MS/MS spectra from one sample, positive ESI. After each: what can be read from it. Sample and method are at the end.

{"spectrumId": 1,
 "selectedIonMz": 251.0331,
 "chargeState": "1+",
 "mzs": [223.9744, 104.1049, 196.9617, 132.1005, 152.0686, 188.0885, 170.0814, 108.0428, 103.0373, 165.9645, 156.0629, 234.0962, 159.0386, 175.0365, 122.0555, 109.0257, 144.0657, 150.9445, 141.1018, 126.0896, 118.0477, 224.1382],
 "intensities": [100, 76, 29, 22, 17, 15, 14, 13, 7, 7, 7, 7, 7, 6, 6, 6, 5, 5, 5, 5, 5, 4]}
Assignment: Unassigned. tR 9.6 min. Collision energy 18.

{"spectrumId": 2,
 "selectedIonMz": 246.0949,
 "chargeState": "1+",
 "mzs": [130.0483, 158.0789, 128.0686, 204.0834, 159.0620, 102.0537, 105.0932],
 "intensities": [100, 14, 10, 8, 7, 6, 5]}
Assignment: Formula candidates: C10H16NO6+ (33% of fragment height). By mass alone: 130.0483 C5H8NO3+, 102.0537 C4H8NO2+. tR 10.6 min. Collision energy 17.

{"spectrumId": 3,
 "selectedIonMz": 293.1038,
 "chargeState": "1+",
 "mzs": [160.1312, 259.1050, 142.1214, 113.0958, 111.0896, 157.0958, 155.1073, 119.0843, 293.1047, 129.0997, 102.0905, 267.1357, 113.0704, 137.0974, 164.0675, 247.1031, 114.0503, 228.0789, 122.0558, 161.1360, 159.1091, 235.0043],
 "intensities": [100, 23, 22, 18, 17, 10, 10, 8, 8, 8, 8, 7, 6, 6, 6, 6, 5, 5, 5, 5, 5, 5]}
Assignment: By mass alone: 119.0843 C9H11+, 102.0905 C5H12NO+. tR 9.8 min. Collision energy 21.

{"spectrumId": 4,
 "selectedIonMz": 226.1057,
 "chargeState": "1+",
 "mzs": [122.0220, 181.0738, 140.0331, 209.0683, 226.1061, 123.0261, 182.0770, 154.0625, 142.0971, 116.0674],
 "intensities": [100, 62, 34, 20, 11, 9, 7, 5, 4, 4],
 "assignment": ["C6H4NO2+", "", "C6H6NO3+ loss of C5H10O", "", "precursor", "", "", "", "", ""]}
Assignment: C11H16NO4+; most likely C11H15NO4 as [M+H]+. No structure assigned. Likely class: Pyridines and derivatives. tR 9.7 min. Collision energy 16.

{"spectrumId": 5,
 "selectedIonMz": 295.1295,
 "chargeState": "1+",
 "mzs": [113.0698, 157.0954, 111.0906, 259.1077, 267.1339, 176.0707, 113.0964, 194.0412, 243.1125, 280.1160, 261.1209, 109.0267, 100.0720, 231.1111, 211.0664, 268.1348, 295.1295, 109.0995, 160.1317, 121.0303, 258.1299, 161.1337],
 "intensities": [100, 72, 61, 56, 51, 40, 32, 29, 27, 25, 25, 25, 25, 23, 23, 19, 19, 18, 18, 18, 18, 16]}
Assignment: Precursor loses CO to 267.1339, 2 H2O to 259.1077. By mass alone: 160.1317 C8H18NO2+, 157.0954 C7H13N2O2+, 113.0698 C5H9N2O+, 111.0906 C6H11N2+. tR 9.5 min. Collision energy 21.

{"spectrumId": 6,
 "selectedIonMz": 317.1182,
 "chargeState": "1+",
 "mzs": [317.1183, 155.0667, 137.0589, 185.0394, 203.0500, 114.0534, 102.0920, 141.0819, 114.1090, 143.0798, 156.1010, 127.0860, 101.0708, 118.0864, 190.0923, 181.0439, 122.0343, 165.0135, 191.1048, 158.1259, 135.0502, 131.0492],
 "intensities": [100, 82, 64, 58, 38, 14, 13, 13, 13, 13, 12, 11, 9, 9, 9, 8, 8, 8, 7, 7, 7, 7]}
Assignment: Precursor loses C6H10O5 to 155.0667. By mass alone: 114.0534 C5H8NO2+. tR 10.8 min. Collision energy 23.

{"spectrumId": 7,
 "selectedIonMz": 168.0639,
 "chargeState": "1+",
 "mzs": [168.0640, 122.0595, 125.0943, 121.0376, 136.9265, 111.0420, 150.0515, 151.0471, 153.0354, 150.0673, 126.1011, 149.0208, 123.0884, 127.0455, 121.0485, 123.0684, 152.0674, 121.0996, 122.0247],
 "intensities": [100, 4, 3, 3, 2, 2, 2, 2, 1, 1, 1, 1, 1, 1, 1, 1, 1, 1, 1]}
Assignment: Precursor loses CH2O2 to 122.0595. tR 10.2 min. Collision energy 11.

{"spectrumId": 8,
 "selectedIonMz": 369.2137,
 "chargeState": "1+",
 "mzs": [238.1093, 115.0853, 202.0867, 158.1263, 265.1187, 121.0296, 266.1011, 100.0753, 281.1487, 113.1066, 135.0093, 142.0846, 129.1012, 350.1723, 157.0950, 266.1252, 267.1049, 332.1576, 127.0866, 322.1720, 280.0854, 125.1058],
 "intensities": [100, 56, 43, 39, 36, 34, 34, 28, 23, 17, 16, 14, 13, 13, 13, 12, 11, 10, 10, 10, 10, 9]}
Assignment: By mass alone: 142.0846 C7H12NO2+, 129.1012 C6H13N2O+, 125.1058 C7H13N2+, 115.0853 C5H11N2O+, 113.1066 C6H13N2+. tR 10.8 min. Collision energy 27.

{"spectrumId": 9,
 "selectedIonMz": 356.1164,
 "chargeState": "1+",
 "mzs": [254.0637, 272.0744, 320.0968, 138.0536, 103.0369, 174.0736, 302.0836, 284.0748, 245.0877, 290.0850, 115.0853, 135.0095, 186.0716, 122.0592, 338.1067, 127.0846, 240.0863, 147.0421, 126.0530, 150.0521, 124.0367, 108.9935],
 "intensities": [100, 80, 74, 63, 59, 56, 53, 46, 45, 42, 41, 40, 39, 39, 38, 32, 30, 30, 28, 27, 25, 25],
 "assignment": ["C11H12NO6+", "C11H14NO7+ loss of CH8O4", "", "C7H8NO2+", "", "C7H12NO4+", "C12H16NO8+ loss of 3 H2O", "", "C10H15NO6+•", "C11H16NO8+ loss of CH6O3", "", "", "", "C7H8NO+", "", "", "", "C9H7O2+", "C6H8NO2+", "", "", ""]}
Assignment: Best ion formula, uncertain: C12H22NO11+. tR 9.9 min. Collision energy 26.

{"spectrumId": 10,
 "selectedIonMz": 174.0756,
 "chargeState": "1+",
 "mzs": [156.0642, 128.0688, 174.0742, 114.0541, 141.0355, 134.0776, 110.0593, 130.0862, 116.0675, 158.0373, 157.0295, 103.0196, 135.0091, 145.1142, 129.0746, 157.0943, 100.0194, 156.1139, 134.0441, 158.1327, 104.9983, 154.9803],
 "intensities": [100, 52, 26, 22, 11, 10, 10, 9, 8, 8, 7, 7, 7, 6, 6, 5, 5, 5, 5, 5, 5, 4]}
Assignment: Precursor loses H2O to 156.0642, C2H4O2 to 114.0541. By mass alone: 156.0642 C7H10NO3+, 114.0541 C5H8NO2+, 110.0593 C6H8NO+. tR 10.0 min. Collision energy 11.

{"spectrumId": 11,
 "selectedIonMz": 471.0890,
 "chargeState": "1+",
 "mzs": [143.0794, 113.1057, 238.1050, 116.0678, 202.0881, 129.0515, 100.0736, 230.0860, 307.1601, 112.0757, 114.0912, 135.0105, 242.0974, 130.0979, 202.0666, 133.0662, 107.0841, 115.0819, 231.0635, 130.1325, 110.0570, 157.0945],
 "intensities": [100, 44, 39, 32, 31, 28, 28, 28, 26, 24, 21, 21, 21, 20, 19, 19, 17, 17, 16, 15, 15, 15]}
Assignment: By mass alone: 130.1325 C6H16N3+, 107.0841 C8H11+. tR 9.9 min. Collision energy 35.

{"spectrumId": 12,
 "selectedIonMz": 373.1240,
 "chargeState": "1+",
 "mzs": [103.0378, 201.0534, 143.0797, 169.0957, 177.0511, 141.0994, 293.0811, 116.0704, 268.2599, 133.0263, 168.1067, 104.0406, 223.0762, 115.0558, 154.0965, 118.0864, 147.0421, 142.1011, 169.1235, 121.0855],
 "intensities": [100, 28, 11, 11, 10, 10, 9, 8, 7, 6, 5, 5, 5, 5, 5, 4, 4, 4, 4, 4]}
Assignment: By mass alone: 169.0957 C8H13N2O2+, 143.0797 C6H11N2O2+, 103.0378 C4H7O3+. tR 10.3 min. Collision energy 27.

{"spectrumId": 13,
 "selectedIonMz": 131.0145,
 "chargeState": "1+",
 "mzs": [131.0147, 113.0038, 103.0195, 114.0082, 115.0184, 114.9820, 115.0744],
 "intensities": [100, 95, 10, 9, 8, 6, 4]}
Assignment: Precursor loses H2O to 113.0038, CO to 103.0195. tR 9.8 min. Collision energy 8.

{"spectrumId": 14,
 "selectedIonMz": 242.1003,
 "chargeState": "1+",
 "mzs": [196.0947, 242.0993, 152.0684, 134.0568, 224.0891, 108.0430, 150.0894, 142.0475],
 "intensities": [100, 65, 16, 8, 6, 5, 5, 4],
 "assignment": ["C10H14NO3+ loss of CH2O2", "precursor", "C8H10NO2+ loss of C3H6O3", "", "C11H14NO4+ loss of H2O", "C6H6NO+", "C9H12NO+ loss of C2H4O4", "C6H8NO3+"]}
Assignment: C11H16NO5+; most likely C11H15NO5 as [M+H]+. No structure assigned. Likely class: Carboxylic acids and derivatives. tR 10.2 min. Collision energy 16.9.

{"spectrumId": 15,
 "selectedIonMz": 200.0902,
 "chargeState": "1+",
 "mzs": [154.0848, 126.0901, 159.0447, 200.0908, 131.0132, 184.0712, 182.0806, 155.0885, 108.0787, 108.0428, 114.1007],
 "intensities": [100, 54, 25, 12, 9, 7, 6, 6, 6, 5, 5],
 "assignment": ["C8H12NO2+ loss of CH2O2", "C7H12NO+ loss of C2H2O3", "", "precursor", "", "", "", "", "C7H10N+ loss of C2H4O4", "C6H6NO+ loss of C3H8O3", ""]}
Assignment: Best ion formula, uncertain: C9H14NO4+. This spectrum alone may not be enough to confirm it. tR 10.4 min. Collision energy 14.

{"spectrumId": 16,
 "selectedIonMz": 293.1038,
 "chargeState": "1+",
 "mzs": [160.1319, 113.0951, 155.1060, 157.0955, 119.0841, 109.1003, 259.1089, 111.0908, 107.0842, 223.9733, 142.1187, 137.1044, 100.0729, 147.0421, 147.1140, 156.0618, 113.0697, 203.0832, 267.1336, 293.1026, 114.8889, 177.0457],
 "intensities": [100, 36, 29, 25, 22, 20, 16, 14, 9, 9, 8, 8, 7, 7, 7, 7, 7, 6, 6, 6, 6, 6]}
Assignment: By mass alone: 119.0841 C9H11+, 113.0951 C7H13O+, 113.0697 C5H9N2O+, 111.0908 C6H11N2+, 109.1003 C8H13+, 107.0842 C8H11+. tR 9.4 min. Collision energy 21.

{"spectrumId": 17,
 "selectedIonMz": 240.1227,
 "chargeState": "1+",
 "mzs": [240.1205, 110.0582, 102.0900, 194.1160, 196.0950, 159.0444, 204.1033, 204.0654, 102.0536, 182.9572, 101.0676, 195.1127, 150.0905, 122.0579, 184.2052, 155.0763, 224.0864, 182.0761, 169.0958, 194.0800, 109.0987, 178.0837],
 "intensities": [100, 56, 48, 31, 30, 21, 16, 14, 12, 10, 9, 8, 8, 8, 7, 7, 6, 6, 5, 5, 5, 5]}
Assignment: Precursor loses CH2O2 to 194.1160. By mass alone: 102.0900 C5H12NO+, 102.0536 C4H8NO2+. tR 10.0 min. Collision energy 17.

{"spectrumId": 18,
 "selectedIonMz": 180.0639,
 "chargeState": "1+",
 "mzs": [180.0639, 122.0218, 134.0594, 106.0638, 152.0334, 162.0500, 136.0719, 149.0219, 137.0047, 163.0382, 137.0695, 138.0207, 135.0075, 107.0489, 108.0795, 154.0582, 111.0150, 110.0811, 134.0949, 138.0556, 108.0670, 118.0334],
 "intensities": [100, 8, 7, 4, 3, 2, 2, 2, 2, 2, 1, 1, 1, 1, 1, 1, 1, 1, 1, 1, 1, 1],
 "assignment": ["precursor", "C6H4NO2+ loss of C3H6O", "C8H8NO+ loss of CH2O2", "C7H8N+ loss of C2H2O3", "C7H6NO3+ loss of C2H4", "", "", "C8H5O3+ loss of CH5N", "", "C9H7O3+ loss of NH3", "", "", "", "C7H7O+ loss of C2H3NO2", "C7H10N+ loss of C2O3", "", "", "", "", "", "", ""]}
Assignment: Best ion formula, uncertain: C9H10NO3+. tR 10.0 min. Collision energy 12.

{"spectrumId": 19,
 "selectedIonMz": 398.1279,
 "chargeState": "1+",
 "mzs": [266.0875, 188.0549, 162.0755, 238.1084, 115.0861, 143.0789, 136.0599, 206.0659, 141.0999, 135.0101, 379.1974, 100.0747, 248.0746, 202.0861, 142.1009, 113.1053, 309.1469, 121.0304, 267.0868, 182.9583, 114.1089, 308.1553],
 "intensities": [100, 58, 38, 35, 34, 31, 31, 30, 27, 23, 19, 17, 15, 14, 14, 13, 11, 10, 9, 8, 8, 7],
 "assignment": ["C12H14N2O5+•", "C8H6N5O+", "C7H8N5+", "", "C5H11N2O+", "", "", "C8H8N5O2+", "", "", "", "C5H10NO+", "", "", "", "C6H13N2+", "", "", "", "", "", ""]}
Assignment: C15H20N5O8+; most likely C15H19N5O8 as [M+H]+. No structure assigned. tR 10.4 min. Collision energy 29.
Ranked candidates for C15H19N5O8 [M+H]+: CC(C(=O)O)C(Nc1ncnc2c1ncn2C1OC(CO)C(O)C1O)C(=O)O (0.29); COC(=O)CC(Nc1ncnc2c1ncn2C1OC(CO)C(O)C1O)C(=O)O (in silico) (0.04); COC(=O)C(CC(=O)O)Nc1ncnc2c1ncn2C1OC(CO)C(O)C1O (in silico) (0.04); other (0.63)

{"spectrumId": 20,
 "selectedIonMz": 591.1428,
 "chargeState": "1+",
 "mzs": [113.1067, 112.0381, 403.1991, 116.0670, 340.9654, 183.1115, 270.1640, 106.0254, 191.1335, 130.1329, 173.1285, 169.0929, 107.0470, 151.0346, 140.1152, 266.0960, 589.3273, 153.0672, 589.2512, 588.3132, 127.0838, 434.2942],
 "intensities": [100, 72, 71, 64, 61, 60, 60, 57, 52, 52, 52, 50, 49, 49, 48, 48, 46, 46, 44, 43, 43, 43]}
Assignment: Ion formula C26H32KO13+; adduct and structure open. This ion alone may not settle the call. Some main peaks are unassigned, so the spectrum may be mixed. tR 10.2 min. Collision energy 45.

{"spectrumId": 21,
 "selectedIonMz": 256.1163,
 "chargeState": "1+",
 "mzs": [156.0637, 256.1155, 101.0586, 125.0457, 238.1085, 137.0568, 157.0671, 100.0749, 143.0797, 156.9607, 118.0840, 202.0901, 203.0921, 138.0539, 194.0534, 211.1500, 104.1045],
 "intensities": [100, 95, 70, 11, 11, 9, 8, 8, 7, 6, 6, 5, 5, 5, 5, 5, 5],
 "assignment": ["C7H10NO3+", "precursor", "C5H9O2+", "C6H7NO2+•", "", "", "", "C5H10NO+", "", "", "", "", "", "C7H8NO2+", "", "", ""]}
Assignment: Best ion formula, uncertain: C12H18NO5+. tR 10.8 min. Collision energy 18.

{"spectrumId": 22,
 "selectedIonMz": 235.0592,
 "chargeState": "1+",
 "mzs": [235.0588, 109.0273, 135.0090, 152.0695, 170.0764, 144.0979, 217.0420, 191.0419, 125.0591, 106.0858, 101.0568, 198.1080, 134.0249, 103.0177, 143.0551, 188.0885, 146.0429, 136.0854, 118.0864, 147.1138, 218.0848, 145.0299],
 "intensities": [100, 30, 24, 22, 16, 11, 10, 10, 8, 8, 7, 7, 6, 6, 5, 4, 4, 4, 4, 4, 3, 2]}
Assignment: Precursor loses C5H8O4 to 103.0177. By mass alone: 109.0273 C6H5O2+. tR 9.3 min. Collision energy 16.

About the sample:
Organism: Homo sapiens
Mass spectrometer: Agilent 6550 QTOF
Method: HILIC positive mode
Clinical group: unexplained infertility
Material: follicular fluid
This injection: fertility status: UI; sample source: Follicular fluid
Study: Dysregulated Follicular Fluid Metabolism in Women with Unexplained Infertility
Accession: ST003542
